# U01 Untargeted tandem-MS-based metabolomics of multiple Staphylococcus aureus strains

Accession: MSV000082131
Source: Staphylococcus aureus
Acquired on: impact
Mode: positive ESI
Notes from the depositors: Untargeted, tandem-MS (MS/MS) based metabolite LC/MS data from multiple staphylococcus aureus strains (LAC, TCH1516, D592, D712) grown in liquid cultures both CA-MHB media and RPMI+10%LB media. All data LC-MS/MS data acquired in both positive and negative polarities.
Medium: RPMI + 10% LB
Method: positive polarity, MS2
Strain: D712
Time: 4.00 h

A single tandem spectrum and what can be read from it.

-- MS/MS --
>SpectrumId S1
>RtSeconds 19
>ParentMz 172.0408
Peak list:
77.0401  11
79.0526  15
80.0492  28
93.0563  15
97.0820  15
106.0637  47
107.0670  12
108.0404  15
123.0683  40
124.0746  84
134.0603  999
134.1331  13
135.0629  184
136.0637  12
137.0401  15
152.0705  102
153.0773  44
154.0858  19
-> Tentative composition C5H11NNaO2S+. Another ion of the same compound would help confirm this. Much of the strong signal is not assigned to this ion.
